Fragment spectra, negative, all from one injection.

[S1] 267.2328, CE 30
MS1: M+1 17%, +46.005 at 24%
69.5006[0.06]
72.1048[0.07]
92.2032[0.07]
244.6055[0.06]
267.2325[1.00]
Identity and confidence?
Ion formula C17H31O2-; adduct and structure open. Possibly formed in the source. tR 19.4 min.

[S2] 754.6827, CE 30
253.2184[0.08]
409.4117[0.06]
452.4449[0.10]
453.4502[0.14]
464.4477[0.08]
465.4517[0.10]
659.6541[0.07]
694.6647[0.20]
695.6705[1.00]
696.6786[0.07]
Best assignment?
Ion formula probably C46H90NO6-. What was isolated is the M+2 isotope of that ion. tR 19.4 min.

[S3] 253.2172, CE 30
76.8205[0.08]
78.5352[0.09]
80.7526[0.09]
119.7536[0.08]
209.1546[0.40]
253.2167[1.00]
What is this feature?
Ion formula C16H29O2-; adduct and structure open. This scan alone may not settle the call. The spectrum may be mixed. tR 19.4 min.
Peak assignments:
m/z 209.1546 C13H21O2- (C3H8 lost)
m/z 253.2167 C16H29O2- (precursor)

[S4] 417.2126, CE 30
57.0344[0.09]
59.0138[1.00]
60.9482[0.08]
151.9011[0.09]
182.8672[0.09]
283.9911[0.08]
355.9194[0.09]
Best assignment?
Ion formula C20H33O9-; adduct and structure open. This scan alone may not settle the call. The spectrum may be mixed. tR 19.4 min.
Peak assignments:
m/z 57.0344 C3H5O-
m/z 59.0138 C2H3O2-

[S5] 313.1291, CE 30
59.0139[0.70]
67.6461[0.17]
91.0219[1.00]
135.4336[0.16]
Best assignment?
Ion formula C15H21O7-; adduct and structure open. This ion alone may not settle the call. Much of the strong signal is not assigned to this ion. The spectrum may be mixed. tR 19.4 min.

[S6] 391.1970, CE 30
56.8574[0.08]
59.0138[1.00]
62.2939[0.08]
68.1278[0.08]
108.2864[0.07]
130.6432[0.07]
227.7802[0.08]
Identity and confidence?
Ion formula C18H31O9-; adduct and structure open. This scan alone may not settle the call. The spectrum may be mixed. tR 19.4 min.
Peak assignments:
m/z 59.0138 C2H3O2-

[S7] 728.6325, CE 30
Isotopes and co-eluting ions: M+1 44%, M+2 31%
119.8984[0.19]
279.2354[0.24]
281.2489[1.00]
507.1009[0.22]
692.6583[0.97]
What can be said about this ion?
Ion formula C44H87ClNO4-; adduct and structure open. This ion alone may not settle the call. tR 19.4 min.

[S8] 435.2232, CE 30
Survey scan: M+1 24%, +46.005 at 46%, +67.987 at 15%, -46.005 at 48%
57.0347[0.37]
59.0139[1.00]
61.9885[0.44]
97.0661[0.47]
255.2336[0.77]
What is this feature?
Ion formula probably C20H35O10-. tR 19.4 min.
Peak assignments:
m/z 57.0347 C3H5O-
m/z 59.0139 C2H3O2-
m/z 97.0661 C6H9O-
m/z 255.2336 C16H31O2-

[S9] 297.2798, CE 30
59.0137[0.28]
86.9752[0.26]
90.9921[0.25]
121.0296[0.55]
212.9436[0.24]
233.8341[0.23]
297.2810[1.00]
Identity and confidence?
Ion formula probably C19H37O2-. This scan alone may not settle the call. The spectrum may be mixed. tR 19.4 min.

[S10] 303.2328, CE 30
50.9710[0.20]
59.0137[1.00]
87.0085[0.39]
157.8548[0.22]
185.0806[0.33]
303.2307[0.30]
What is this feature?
Ion formula C20H31O2-; adduct and structure open. This scan alone may not settle the call. The spectrum may be mixed. tR 19.4 min.

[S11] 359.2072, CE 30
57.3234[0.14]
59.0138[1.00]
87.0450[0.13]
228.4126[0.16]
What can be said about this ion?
Ion formula C18H31O7-; adduct and structure open. The spectrum may be mixed. tR 19.4 min.
Peak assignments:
m/z 59.0138 C2H3O2-
m/z 87.0450 C4H7O2-

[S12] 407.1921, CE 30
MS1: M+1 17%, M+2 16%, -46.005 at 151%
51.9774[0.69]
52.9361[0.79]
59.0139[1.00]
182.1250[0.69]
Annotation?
Ion formula probably C18H31O10-. This scan alone may not settle the call. Much of the strong signal is not assigned to this ion. tR 19.4 min.

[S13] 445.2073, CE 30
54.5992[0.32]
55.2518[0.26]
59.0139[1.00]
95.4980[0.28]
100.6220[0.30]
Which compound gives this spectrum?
Ion formula probably C21H33O10-. This scan alone may not settle the call. Much of the strong signal is not assigned to this ion. The spectrum may be mixed. tR 19.4 min.

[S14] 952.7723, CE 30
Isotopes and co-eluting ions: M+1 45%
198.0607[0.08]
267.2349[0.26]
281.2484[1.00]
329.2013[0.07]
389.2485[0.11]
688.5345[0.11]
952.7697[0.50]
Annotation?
Ion formula probably C56H107NO8P-. tR 19.4 min.
Structure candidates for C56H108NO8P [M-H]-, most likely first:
CCCCCCC=CCCCCCCCCCC(=O)OC(COC=CCCCCCCCCCCCCC(C)C)COP(=O)(O)OCCNC(=O)CCCCCCCCCCCCCCC (0.10)
CCCCCCCCC=CCCCCCCCC(=O)OC(COC=CCCCCCCCCCCCCC(C)C)COP(=O)(O)OCCNC(=O)CCCCCCCCCCCCCCC (0.06)
CCCCCCCCCCCC=CCCCCC(=O)OC(COC=CCCCCCCCCCCCCC(C)C)COP(=O)(O)OCCNC(=O)CCCCCCCCCCCCCCC (0.06)
not listed (0.78)
Peak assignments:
m/z 281.2484 C18H33O2-
m/z 389.2485 C27H33O2-
m/z 952.7697 C56H107NO8P- (precursor)

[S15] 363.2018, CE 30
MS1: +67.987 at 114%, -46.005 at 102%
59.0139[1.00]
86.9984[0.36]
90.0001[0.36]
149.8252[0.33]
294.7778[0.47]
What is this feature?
Ion formula probably C17H31O8-. Much of the strong signal is not assigned to this ion. tR 19.4 min.

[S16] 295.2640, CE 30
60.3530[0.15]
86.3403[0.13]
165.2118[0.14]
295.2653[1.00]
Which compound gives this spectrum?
Ion formula C19H35O2-; adduct and structure open. Possibly formed in the source. The spectrum may be mixed. tR 19.4 min.

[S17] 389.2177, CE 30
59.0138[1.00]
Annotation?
Ion formula probably C19H33O8-. The spectrum may be mixed. tR 19.4 min.
Peak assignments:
m/z 59.0138 C2H3O2-

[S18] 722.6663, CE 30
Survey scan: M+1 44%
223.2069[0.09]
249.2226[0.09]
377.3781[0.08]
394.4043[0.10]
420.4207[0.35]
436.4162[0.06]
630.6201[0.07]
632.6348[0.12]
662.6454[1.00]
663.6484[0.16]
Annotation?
C45H88NO5-; most likely C43H85NO3 as [M+CH3COO]-. No structure assigned. Likely class: Sphingolipids. tR 19.4 min.
Peak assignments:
m/z 223.2069 C15H27O-
m/z 249.2226 C17H29O-
m/z 377.3781 C26H49O-
m/z 394.4043 C26H52NO-
m/z 420.4207 C28H54NO-
m/z 436.4162 C28H54NO2-
m/z 630.6201 C42H80NO2- (C3H8O3 lost)
m/z 632.6348 C42H82NO2- (C3H6O3 lost)
m/z 662.6454 C43H84NO3- (C2H4O2 lost)

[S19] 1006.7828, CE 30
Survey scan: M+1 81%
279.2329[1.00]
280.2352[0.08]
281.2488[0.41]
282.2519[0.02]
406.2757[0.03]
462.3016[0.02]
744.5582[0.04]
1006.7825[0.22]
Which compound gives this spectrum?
C59H109NO9P-; most likely C59H110NO9P as [M-H]-. No structure assigned. Likely class: Glycerophospholipids. tR 19.4 min.
Structure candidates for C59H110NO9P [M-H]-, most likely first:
CCCCCC=CCC=CCCCCCCCC(=O)OCC(COP(=O)(O)OCCNC(=O)CCCCCCCCCCCCCCCCC)OC(=O)CCCCCCCC=CCCCCCCCC (0.29)
not listed (0.71)
Peak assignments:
m/z 279.2329 C18H31O2-
m/z 281.2488 C18H33O2-
m/z 1006.7825 C59H109NO9P- (precursor)

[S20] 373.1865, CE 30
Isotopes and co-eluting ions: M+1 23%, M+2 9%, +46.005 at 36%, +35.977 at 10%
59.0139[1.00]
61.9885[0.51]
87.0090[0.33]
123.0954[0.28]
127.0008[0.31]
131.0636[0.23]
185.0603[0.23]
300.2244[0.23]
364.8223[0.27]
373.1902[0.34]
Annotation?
Ion formula probably C18H29O8-. This scan alone may not settle the call. Much of the strong signal is not assigned to this ion. tR 19.4 min.

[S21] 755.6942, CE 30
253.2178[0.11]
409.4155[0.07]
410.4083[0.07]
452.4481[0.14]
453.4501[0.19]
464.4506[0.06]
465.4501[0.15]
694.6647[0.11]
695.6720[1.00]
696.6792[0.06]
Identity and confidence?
Ion formula probably C46H92NO6-. What was isolated is the M+1 isotope of that ion. The spectrum may be mixed. tR 19.4 min.

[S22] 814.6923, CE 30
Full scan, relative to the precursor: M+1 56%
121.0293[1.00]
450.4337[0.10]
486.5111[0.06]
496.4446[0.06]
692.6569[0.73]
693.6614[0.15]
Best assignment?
Ion formula probably C51H92NO6-. This ion alone may not settle the call. tR 19.4 min.
Peak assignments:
m/z 121.0293 C7H5O2-
m/z 692.6569 C44H86NO4-

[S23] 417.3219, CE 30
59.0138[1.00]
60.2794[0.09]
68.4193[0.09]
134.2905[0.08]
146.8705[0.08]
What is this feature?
Ion formula C23H45O6-; adduct and structure open. This scan alone may not settle the call. The spectrum may be mixed. tR 19.4 min.
Peak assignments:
m/z 59.0138 C2H3O2-

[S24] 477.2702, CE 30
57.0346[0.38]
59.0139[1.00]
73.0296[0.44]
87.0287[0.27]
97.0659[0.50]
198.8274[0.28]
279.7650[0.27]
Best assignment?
Ion formula probably C23H41O10-. This ion alone may not settle the call. The spectrum may be mixed. tR 19.4 min.
Peak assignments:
m/z 57.0346 C3H5O-
m/z 59.0139 C2H3O2-
m/z 73.0296 C3H5O2-
m/z 97.0659 C6H9O-

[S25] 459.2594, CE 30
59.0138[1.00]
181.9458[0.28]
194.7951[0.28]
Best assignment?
Ion formula probably C23H39O9-. This scan alone may not settle the call. The spectrum may be mixed. tR 19.4 min.
Peak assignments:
m/z 59.0138 C2H3O2-

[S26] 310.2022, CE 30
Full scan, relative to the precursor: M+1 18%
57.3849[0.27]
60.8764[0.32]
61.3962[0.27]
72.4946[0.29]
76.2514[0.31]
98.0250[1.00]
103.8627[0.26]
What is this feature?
Ion formula probably C17H28NO4-. This scan alone may not settle the call. Much of the strong signal is not assigned to this ion. tR 19.4 min.

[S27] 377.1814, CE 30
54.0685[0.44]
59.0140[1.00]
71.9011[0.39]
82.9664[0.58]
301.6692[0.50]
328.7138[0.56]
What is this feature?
Ion formula probably C17H29O9-. This scan alone may not settle the call. Much of the strong signal is not assigned to this ion. The spectrum may be mixed. tR 19.4 min.

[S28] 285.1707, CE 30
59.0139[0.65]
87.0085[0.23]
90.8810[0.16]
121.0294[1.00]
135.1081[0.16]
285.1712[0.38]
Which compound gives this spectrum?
Ion formula probably C15H25O5-. The spectrum may be mixed. tR 19.4 min.
Peak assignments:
m/z 59.0139 C2H3O2-
m/z 87.0085 C3H3O3-
m/z 121.0294 C7H5O2-
m/z 285.1712 C15H25O5- (precursor)

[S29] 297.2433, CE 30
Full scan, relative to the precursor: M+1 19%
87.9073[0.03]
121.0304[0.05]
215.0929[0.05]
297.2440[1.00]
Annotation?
Ion formula probably C18H33O3-. tR 19.4 min.

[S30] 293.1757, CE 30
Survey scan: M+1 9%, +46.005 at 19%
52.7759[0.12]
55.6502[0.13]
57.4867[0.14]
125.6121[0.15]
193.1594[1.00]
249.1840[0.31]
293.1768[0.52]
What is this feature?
C17H25O4-; most likely C17H26O4 as [M-H]-. No structure assigned. This scan alone may not settle the call. tR 19.4 min.
Peak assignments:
m/z 193.1594 C13H21O-
m/z 293.1768 C17H25O4- (precursor)

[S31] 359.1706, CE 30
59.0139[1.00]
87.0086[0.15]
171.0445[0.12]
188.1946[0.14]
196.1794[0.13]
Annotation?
Ion formula probably C17H27O8-. The spectrum may be mixed. tR 19.4 min.
Peak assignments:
m/z 59.0139 C2H3O2-
m/z 87.0086 C3H3O3-
m/z 171.0445 C11H7O2-

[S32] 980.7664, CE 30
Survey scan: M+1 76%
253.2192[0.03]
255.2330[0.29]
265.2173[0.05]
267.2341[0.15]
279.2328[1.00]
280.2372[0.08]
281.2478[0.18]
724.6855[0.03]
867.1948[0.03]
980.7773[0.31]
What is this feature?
C57H107NO9P-; most likely C57H108NO9P as [M-H]-. No structure assigned. tR 19.4 min.
Structure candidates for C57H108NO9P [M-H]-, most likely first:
CCCCCC=CCC=CCCCCCCCC(=O)OC(COC(=O)CCCCCCCCCCCCCCCCC)COP(=O)(O)OCCNC(=O)CCCCCCCCCCCCCCC (0.05)
CCCCCC=CCC=CCCCCCCCC(=O)OCC(COP(=O)(O)OCCNC(=O)CCCCCCCCCCCCCCCCC)OC(=O)CCCCCCCCCCCCCCC (0.04)
CCCCCC=CCC=CCCCCCCCC(=O)OC(COC(=O)CCCCCCCCCCCCCCC)COP(=O)(O)OCCNC(=O)CCCCCCCCCCCCCCCCC (0.03)
not listed (0.88)
Peak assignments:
m/z 255.2330 C16H31O2-
m/z 265.2173 C17H29O2-
m/z 279.2328 C18H31O2-
m/z 281.2478 C18H33O2-
m/z 980.7773 C57H107NO9P- (precursor)

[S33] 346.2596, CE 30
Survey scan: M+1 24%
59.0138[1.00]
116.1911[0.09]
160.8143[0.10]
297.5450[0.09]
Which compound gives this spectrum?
Ion formula C18H36NO5-; adduct and structure open. This scan alone may not settle the call. tR 19.4 min.
Peak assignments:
m/z 59.0138 C2H3O2-

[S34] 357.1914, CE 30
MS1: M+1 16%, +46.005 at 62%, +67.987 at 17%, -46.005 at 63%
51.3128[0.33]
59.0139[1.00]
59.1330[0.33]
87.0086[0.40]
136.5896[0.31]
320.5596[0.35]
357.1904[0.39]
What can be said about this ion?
Ion formula C18H29O7-; adduct and structure open. tR 19.4 min.
Peak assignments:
m/z 59.0139 C2H3O2-
m/z 87.0086 C3H3O3-
m/z 357.1904 C18H29O7- (precursor)

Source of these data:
Acquired on: Thermo Orbitrap ID-X Tribrid
Preparation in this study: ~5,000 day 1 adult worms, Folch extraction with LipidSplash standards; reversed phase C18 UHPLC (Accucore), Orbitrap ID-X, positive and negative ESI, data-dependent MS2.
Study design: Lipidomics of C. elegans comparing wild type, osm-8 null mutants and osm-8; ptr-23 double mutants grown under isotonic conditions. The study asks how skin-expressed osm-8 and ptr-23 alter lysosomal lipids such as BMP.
Method: negative mode lipidomics, C18
Run type: pooled QC
Run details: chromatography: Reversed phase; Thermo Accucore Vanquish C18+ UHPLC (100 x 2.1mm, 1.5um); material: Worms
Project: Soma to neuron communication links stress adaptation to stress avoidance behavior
